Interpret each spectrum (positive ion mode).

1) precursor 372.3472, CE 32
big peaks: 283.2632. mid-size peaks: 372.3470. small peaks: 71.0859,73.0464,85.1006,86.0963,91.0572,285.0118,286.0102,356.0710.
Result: Composition C22H46NO3+; not identified further. A better scan would help confirm this. Estimated probability 0.92. Observed at 886 s.
Possible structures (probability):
- 2-hexadecanoyloxyethyl-(2-hydroxyethyl)-dimethylazanium, CCCCCCCCCCCCCCCC(=O)OCC[N+](C)(C)CCO as [M]+: 12%
- 6-heptadecyl-4-hydroxyoxan-2-one, CCCCCCCCCCCCCCCCCC1CC(O)CC(=O)O1 as [M+NH4]+: 3%
- not listed: 85%
Peaks:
- m/z 283.2632 C18H35O2+ (loss of C4H11NO)
- m/z 372.3470 C22H46NO3+ precursor

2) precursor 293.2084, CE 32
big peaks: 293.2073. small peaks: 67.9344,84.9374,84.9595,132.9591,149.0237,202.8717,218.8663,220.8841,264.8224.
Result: Reads as inorganic or metal-containing ion. Estimated probability 0.80. Observed at 882 s.

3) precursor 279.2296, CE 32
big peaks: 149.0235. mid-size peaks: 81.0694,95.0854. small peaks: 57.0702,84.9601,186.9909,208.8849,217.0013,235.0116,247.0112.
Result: Best ion formula, uncertain: C16H32NaO2+. May be an in-source fragment. Some main peaks are unassigned, so the spectrum may be mixed. The spectrum may be mixed. Observed at 885 s.

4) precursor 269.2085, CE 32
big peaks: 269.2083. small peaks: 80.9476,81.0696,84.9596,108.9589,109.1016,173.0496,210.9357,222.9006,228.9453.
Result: Unknown. Observed at 881 s.

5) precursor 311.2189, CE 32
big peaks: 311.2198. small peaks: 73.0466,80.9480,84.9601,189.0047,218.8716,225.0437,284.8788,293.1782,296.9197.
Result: Best ion formula, uncertain: C16H32NaO4+. A better scan would help confirm this. Observed at 883 s.

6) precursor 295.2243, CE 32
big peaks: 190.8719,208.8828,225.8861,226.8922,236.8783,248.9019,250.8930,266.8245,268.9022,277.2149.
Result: Mass differences fit H2O to 277.2149. Observed at 884 s.

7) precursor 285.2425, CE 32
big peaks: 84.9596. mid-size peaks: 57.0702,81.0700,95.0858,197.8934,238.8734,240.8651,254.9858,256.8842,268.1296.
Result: Composition C17H33O3+; not identified further. The spectrum may be mixed. Observed at 881 s.

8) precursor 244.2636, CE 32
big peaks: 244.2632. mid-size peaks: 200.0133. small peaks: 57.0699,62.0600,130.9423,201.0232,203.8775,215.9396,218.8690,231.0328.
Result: Ion C15H34NO+, likely [M+H]+ of C15H33NO; structure open. Observed at 884 s.

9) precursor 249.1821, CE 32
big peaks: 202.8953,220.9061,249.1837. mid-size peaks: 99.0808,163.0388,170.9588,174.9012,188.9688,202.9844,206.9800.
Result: Reads as inorganic or metal-containing ion. Estimated probability 0.80. The spectrum may be mixed. Observed at 885 s.

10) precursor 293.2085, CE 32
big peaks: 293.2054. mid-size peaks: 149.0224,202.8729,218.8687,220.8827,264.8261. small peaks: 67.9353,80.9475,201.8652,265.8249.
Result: Reads as inorganic or metal-containing ion. Estimated probability 0.80. Observed at 887 s.

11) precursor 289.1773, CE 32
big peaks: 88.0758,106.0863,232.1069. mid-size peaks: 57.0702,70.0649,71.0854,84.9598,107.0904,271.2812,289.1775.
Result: By mass alone: 106.0863 C4H12NO2+, 88.0758 C4H10NO+, 71.0854 C5H11+, 70.0649 C4H8N+, 57.0702 C4H9+. Commonly read as 70.0649 (proline immonium), though other structures fit. The spectrum may be mixed. Observed at 882 s.

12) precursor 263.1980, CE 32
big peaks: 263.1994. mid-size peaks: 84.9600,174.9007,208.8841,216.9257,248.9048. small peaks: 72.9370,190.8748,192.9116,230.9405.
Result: Best ion formula, uncertain: C15H28NaO2+. May be an in-source fragment. Observed at 885 s.

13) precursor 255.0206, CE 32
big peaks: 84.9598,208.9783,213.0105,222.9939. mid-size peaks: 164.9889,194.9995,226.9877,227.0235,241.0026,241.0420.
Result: Likely calcium adduct ion: CaC6H15O6S+. Estimated probability 0.57. The spectrum may be mixed. Observed at 886 s.

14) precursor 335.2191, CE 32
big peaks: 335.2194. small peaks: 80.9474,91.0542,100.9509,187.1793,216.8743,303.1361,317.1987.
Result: Composition C18H32NaO4+; not identified further. Another ion of the same compound would help confirm this. The spectrum may be mixed. Observed at 885 s.

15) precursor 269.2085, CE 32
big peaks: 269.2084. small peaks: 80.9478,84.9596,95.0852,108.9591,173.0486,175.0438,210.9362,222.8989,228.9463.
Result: Unknown. Observed at 886 s.

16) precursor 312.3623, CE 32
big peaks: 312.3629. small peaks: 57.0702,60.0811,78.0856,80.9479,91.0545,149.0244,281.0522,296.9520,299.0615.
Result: By mass alone: 91.0545 C7H7+, 60.0811 C3H10N+, 57.0702 C4H9+. Commonly read as 91.0545 (benzyl or tropylium), though other structures fit. Observed at 882 s.

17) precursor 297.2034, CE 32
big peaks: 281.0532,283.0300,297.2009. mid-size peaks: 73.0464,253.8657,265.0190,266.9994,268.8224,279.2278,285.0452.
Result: Reads as siloxane background ion. A better scan would help confirm this. Estimated probability 0.93. The spectrum may be mixed. Observed at 881 s.

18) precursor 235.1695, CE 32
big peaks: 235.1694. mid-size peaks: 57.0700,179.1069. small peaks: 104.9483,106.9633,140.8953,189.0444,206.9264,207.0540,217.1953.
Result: Composition C15H23O2+; not identified further. The spectrum may be mixed. Observed at 885 s.

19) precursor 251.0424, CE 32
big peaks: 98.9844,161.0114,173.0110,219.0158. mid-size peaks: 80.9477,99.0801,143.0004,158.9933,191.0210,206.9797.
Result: Reads as metal adduct ion. Estimated probability 0.53. The spectrum may be mixed. Observed at 882 s.

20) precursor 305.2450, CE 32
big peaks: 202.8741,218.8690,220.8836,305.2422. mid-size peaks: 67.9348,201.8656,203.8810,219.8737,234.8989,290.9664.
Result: Composition C18H34NaO2+; not identified further. Another ion of the same compound would help confirm this. Some main peaks are unassigned, so the spectrum may be mixed. The spectrum may be mixed. Observed at 885 s.

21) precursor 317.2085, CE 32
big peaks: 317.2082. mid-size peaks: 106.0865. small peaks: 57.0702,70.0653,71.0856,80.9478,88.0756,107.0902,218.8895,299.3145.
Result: By mass alone: 106.0865 C4H12NO2+, 88.0756 C4H10NO+, 71.0856 C5H11+, 70.0653 C4H8N+, 57.0702 C4H9+. Commonly read as 70.0653 (proline immonium), though other structures fit. Observed at 886 s.

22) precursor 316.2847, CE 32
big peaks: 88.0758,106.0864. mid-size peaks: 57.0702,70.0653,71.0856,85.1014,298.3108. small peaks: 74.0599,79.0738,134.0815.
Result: Ion C18H38NO3+, likely [M+H]+ of C18H37NO3; structure open. Estimated probability 0.70. The spectrum may be mixed. Observed at 884 s.
Possible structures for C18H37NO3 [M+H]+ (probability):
- N,N-bis(2-hydroxyethyl)tetradecanamide, CCCCCCCCCCCCCC(=O)N(CCO)CCO: 25%
- not listed: 75%
Peaks:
- m/z 57.0702 C4H9+
- m/z 70.0653 C4H8N+
- m/z 71.0856 C5H11+
- m/z 74.0599 C3H8NO+
- m/z 85.1014 C6H13+
- m/z 88.0758 C4H10NO+
- m/z 106.0864 C4H12NO2+
- m/z 134.0815 C5H12NO3+ (loss of C13H26)

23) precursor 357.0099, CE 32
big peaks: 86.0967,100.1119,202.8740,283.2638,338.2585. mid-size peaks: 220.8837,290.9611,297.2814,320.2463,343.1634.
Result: Reads as inorganic or metal-containing ion. A better scan would help confirm this. Estimated probability 0.78. The spectrum may be mixed. Observed at 880 s.

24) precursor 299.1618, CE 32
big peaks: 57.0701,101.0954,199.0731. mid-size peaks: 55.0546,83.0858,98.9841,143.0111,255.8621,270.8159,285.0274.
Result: By mass alone: 83.0858 C6H11+, 57.0701 C4H9+, 55.0546 C4H7+. Observed at 883 s.

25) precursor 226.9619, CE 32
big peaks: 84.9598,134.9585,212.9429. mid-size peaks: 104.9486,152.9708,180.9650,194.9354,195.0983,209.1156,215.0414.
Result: Unassigned. The spectrum may be mixed. Observed at 884 s.

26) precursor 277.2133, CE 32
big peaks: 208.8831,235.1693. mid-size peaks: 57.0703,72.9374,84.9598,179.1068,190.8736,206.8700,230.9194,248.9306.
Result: Best ion formula, uncertain: C18H29O2+. The spectrum may be mixed. Observed at 884 s.

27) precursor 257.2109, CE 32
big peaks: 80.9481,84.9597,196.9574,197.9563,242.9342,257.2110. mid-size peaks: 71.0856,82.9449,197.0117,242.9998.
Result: Composition C15H29O3+; not identified further. A better scan would help confirm this. Some main peaks are unassigned, so the spectrum may be mixed. The spectrum may be mixed. Observed at 881 s.

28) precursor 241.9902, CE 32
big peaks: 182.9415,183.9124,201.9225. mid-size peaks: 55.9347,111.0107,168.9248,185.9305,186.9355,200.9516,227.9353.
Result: Reads as inorganic or metal-containing ion. Estimated probability 0.80. The spectrum may be mixed. Observed at 881 s.

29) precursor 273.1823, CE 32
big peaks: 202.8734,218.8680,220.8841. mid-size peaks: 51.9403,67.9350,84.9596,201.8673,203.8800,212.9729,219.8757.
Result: Reads as inorganic or metal-containing ion. Estimated probability 0.80. The spectrum may be mixed. Observed at 883 s.

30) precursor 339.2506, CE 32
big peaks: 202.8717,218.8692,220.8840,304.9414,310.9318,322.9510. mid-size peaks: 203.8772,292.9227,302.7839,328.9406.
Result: Best ion formula, uncertain: C24H33O+. The selected precursor is its M+2 isotope peak. The spectrum may be mixed. Observed at 885 s.

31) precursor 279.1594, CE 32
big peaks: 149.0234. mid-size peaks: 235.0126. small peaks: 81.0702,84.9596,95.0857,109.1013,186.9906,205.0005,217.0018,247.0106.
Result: Ion C16H23O4+, likely [M+H]+ of C16H22O4; structure open. Likely class: Benzene and substituted derivatives. Estimated probability 0.73. The spectrum may be mixed. Observed at 885 s.
Possible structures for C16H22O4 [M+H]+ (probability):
- Dibutyl phthalate, CCCCOC(=O)c1ccccc1C(=O)OCCCC: 26%
- Diisobutyl phthalate, CC(C)COC(=O)c1ccccc1C(=O)OCC(C)C: 10%
- O=C1CCC2(CC1)OOC1(O2)C2CC3CC(C2)CC1C3: 6%
- Octyl hydrogen phthalate, CCCCCCCCOC(=O)c1ccccc1C(=O)O: 4%
- not listed: 54%
Peaks:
- m/z 81.0702 C6H9+ (loss of C10H14O4)
- m/z 95.0857 C7H11+ (loss of C9H12O4)
- m/z 109.1013 C8H13+ (loss of C8H10O4)
- m/z 149.0234 C8H5O3+ (loss of C8H18O)

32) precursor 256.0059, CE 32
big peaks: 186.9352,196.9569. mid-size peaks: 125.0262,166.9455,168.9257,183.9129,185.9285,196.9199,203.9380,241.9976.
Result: Reads as inorganic or metal-containing ion. Estimated probability 0.80. Observed at 885 s.

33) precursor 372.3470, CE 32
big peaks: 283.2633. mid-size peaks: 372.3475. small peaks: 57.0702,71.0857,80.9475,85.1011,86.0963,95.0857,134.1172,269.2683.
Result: Likely 2-hexadecanoyloxyethyl-(2-hydroxyethyl)-dimethylazanium, CCCCCCCCCCCCCCCC(=O)OCC[N+](C)(C)CCO or a close isomer (C22H46NO3, [M]+). Likely class: Organonitrogen compounds. Estimated probability 0.72. Observed at 881 s.
Possible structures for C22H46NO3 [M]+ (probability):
- 2-hexadecanoyloxyethyl-(2-hydroxyethyl)-dimethylazanium, CCCCCCCCCCCCCCCC(=O)OCC[N+](C)(C)CCO: 72%
- not listed: 28%
Peaks:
- m/z 283.2633 C18H35O2+ (loss of C4H11NO)
- m/z 372.3475 C22H46NO3+ precursor

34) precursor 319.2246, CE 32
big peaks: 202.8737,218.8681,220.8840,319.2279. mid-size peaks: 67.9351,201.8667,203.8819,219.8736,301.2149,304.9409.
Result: Not annotated. The spectrum may be mixed. Observed at 882 s.

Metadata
Acquired on: Thermo Q Exactive HF-X Orbitrap
Preparation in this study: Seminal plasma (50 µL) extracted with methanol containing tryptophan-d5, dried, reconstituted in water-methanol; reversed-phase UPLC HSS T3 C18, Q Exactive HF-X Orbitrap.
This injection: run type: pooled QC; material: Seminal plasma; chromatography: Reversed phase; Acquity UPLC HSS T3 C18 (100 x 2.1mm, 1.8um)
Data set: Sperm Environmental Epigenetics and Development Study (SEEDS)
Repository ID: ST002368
